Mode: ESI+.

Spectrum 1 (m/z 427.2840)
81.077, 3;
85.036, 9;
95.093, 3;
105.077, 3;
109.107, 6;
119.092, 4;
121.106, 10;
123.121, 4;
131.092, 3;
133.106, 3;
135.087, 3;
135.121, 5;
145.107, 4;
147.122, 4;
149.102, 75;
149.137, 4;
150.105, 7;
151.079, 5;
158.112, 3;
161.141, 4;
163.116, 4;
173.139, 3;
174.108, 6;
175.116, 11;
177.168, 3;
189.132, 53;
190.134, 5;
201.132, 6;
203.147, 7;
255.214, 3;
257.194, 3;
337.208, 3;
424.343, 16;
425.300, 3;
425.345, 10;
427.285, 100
Ion formula C25H40NaO4+; adduct and structure open. This ion alone may not settle the call. Much of the strong signal is not assigned to this ion. Observed at 404 s.

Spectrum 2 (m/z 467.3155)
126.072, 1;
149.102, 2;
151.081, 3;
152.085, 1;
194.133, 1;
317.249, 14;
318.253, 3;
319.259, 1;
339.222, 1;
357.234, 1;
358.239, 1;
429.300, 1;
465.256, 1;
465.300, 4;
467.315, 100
Ion formula probably C28H44NaO4+. This scan alone may not settle the call. Confidence 0.79. Observed at 433 s.

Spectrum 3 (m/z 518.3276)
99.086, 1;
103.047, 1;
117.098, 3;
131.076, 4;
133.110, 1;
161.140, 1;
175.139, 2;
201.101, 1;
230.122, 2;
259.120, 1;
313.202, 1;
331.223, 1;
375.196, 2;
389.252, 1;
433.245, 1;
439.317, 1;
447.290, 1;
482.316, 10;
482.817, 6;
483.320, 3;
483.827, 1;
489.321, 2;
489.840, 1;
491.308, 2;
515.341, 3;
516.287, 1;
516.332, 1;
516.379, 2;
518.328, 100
Ion formula probably C26H49NO7P+. This scan alone may not settle the call. Observed at 424 s.

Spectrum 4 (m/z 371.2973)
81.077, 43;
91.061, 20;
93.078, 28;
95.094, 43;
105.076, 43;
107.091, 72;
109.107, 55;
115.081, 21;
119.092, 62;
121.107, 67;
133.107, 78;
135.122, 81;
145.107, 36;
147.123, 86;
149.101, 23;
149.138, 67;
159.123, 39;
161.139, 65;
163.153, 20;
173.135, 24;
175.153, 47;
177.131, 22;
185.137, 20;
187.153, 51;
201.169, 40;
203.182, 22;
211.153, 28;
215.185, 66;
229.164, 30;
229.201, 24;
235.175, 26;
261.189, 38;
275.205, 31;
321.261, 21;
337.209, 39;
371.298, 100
Ion formula probably C25H39O2+. This scan alone may not settle the call. Much of the strong signal is not assigned to this ion. Observed at 421 s.

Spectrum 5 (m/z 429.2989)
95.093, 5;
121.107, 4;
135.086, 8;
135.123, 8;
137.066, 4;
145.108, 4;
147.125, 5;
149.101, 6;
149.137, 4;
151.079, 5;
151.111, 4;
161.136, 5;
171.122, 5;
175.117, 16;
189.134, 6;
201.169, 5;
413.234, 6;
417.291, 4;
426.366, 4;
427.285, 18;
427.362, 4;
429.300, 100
Ion formula probably C25H42NaO4+. This scan alone may not settle the call. Observed at 422 s.

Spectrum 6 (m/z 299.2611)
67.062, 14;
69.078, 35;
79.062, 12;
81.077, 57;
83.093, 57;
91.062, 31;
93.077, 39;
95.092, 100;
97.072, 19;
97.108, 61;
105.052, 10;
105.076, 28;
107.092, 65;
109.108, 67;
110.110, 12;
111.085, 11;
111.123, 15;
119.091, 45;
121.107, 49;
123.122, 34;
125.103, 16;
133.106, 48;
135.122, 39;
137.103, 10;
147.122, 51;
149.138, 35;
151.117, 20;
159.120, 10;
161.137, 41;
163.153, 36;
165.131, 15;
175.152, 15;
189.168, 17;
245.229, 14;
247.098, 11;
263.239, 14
Mass differences fit 2 H2O to 263.239, 3 H2O to 245.229. Ion formula probably C18H35O3+. This ion alone may not settle the call. Much of the strong signal is not assigned to this ion. Observed at 406 s.

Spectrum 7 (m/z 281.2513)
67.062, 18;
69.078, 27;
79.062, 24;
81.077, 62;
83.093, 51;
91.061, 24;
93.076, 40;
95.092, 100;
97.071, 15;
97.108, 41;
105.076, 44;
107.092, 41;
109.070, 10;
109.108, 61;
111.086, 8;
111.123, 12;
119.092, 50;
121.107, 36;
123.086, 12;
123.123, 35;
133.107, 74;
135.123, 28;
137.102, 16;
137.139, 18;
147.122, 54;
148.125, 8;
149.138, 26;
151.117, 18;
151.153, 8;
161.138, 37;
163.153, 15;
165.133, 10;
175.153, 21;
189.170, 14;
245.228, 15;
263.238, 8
Ion formula C18H33O2+; adduct and structure open. Much of the strong signal is not assigned to this ion. Observed at 412 s.

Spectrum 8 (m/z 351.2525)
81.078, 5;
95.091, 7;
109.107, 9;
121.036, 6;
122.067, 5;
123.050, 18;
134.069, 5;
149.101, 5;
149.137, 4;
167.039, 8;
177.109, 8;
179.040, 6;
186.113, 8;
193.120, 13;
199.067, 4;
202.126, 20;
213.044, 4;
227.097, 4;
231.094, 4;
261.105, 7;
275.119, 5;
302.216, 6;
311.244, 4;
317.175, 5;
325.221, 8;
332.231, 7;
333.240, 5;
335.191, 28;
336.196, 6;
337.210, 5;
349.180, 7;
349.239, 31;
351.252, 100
Mass differences fit H2O to 333.240. Ion formula probably C19H36NaO4+. This ion alone may not settle the call. Observed at 405 s.

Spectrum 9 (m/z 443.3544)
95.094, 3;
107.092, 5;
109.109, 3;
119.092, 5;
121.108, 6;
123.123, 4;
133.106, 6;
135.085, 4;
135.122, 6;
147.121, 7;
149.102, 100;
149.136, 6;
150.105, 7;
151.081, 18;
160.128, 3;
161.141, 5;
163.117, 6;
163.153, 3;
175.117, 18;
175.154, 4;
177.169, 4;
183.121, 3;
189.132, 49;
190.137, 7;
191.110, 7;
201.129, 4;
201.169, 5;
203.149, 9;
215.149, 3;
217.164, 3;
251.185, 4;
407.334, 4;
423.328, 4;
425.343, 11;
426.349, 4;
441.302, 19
Mass differences fit H2O to 425.343. Ion formula C29H47O3+; adduct and structure open. This scan alone may not settle the call. Much of the strong signal is not assigned to this ion. Observed at 404 s.

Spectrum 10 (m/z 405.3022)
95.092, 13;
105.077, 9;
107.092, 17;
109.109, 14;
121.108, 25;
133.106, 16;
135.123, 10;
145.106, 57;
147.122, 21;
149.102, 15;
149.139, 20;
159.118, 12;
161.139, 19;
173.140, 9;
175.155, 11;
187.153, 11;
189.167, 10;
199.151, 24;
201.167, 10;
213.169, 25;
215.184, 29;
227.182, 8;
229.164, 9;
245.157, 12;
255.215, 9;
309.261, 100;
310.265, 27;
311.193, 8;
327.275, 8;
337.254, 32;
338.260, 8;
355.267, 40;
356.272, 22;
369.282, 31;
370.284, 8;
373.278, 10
Mass differences fit 2 H2O to 369.282. Main product ions: 355.267 C24H35O2+, 337.254 C24H33O+, 309.261 C23H33+. Likely methyl (3alpha)-3-hydroxy-12-oxocholan-24-oate, COC(=O)CCC(C)C1CCC2C3CCC4CC(O)CCC4(C)C3CC(=O)C12C or a close isomer (C25H40O4, [M+H]+). Observed at 402 s.

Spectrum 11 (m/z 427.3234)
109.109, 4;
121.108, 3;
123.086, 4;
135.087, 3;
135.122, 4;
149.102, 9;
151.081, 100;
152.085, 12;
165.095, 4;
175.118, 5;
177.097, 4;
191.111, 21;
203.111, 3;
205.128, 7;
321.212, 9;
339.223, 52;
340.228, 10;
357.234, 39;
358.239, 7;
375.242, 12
Ion formula probably C28H43O3+. Much of the strong signal is not assigned to this ion. Observed at 434 s.

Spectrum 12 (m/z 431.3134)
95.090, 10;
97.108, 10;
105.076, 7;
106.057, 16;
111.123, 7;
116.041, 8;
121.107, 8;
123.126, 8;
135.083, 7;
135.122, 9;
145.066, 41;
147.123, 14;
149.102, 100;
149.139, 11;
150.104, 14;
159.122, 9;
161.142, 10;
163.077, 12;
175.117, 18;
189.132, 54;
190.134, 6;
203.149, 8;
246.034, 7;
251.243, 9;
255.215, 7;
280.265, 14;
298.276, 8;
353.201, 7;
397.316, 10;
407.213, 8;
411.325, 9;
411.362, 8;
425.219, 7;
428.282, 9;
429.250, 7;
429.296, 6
Ion formula C22H43N2O6+; adduct and structure open. This scan alone may not settle the call. Observed at 400 s.

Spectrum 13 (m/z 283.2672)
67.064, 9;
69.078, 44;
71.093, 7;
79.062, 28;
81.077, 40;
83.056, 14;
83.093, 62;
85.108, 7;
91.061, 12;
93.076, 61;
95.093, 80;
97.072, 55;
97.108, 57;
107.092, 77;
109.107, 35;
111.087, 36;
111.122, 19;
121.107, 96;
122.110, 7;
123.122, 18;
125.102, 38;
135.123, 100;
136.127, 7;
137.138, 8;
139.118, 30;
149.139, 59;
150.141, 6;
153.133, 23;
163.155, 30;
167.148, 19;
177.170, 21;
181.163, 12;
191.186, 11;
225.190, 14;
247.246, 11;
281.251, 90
Mass differences fit 2 H2O to 247.246. Ion formula probably C18H35O2+. Much of the strong signal is not assigned to this ion. Observed at 433 s.

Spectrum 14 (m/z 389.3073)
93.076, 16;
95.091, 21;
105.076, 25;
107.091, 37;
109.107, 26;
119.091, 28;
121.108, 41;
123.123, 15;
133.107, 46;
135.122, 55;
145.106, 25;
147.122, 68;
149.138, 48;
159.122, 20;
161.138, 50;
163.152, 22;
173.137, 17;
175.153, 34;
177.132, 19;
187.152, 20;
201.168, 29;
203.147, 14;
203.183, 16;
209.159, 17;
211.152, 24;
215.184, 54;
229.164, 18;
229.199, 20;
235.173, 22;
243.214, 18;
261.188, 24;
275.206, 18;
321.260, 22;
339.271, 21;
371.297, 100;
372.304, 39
Mass differences fit H2O to 371.297. Ion formula C25H41O3+; adduct and structure open. This scan alone may not settle the call. Much of the strong signal is not assigned to this ion. Observed at 420 s.

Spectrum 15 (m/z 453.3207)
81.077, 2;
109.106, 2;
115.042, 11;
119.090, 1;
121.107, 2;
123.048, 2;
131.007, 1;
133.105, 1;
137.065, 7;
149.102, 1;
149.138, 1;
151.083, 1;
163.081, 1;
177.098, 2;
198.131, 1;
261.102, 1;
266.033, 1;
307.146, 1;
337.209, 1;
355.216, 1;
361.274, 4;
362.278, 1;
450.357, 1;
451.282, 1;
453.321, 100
Ion formula C24H46NaO6+; adduct and structure open. This scan alone may not settle the call. Observed at 413 s.

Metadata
Species: Mus musculus
MS platform: impact
Study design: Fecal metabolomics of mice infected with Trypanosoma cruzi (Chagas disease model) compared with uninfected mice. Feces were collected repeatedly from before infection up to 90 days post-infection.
Material: feces
Method: LC-MS C18 positive ESI, maXis Impact
Time: day 7 post-infection
Health: Chagas disease (infected)
Infection phase: post
Extract: 50% methanol
Latitude and longitude as deposited: 32.84 N, 117.26 W
Treatment: Trypanosoma cruzi infection (CL+Luc)
MassIVE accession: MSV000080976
